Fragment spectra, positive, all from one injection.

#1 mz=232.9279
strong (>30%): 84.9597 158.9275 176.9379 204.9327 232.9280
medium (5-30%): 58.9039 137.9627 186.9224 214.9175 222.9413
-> Reads as inorganic or metal-containing ion. Estimated probability 0.80. tR 174 s.

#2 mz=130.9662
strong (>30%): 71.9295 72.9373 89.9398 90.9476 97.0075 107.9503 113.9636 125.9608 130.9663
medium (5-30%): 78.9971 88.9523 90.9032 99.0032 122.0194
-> Probably not a sample metabolite as such: iron adduct ion, FeC2H5NO2+. Estimated probability 0.97. tR 177 s.

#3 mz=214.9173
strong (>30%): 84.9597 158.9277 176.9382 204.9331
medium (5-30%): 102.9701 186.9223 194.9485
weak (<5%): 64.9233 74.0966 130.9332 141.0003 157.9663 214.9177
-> Reads as inorganic or metal-containing ion. Estimated probability 0.80. tR 181 s.

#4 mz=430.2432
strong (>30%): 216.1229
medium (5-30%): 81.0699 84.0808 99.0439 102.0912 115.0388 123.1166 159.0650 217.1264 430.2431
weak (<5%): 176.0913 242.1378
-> Likely COC(=O)CCC(=O)OCCN1C(C)(C)CC(OC(=O)CCC(=O)OC)CC1(C)C (C21H35NO8, [M+H]+). Class: Carboxylic acids and derivatives. Estimated probability 0.78. tR 186 s.
Peak formulas, by exact mass: 81.0699 C6H9+; 84.0808 C5H10N+ tetrahydropyridinium (piperidine type); 99.0439 C5H7O2+; 102.0912 C5H12NO+; 115.0388 C5H7O3+ from *C(=O)CCC(=O)OC; 123.1166 C9H15+; 159.0650 C7H11O4+ from *CCOC(=O)CCC(=O)OC; 176.0913 C7H14NO4+; 216.1229 C10H18NO4+; 430.2431 C21H36NO8+ (precursor)
Candidates for C21H35NO8 [M+H]+, with the chance of each: 0.78 COC(=O)CCC(=O)OCCN1C(C)(C)CC(OC(=O)CCC(=O)OC)CC1(C)C; 0.22 none of these

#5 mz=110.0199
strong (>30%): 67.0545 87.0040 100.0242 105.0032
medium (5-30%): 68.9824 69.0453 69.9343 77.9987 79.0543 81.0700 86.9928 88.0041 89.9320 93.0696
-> Probably not a sample metabolite as such: magnesium adduct ion, MgC2H4N3O+. A better scan would help confirm this. Estimated probability 0.89. tR 186 s.

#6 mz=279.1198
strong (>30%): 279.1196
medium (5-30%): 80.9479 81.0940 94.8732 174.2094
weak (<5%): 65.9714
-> Tentative composition C13H20NaO5+. Another ion of the same compound would help confirm this. tR 187 s.

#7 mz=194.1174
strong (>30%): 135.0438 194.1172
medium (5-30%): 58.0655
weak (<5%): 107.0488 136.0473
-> Tentatively (4-carboxyphenyl)methyl-trimethylazanium, C[N+](C)(C)Cc1ccc(C(=O)O)cc1 (C11H16NO2, [M]+). Estimated probability 0.58. tR 192 s.
Peak formulas, by exact mass: 58.0655 C3H8N+; 107.0488 C7H7O+ (loss of C4H9NO); 135.0438 C8H7O2+ (loss of C3H9N); 194.1172 C11H16NO2+ (precursor)
Candidates for C11H16NO2 [M]+, with the chance of each: 0.58 (4-carboxyphenyl)methyl-trimethylazanium, C[N+](C)(C)Cc1ccc(C(=O)O)cc1; 0.06 (3-carboxyphenyl)methyl-trimethylazanium, C[N+](C)(C)Cc1cccc(C(=O)O)c1; 0.36 none of these

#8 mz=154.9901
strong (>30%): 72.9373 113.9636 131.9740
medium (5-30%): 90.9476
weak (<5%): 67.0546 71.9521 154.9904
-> Reads as inorganic or metal-containing ion. Estimated probability 0.80. tR 192 s.

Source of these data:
Organism or sample type: Mus musculus
Acquired on: Q Exactive
Preparation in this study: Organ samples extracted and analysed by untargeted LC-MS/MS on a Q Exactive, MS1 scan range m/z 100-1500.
Sex: female
Dataset: ABX 3D Mouse Plates 22-28
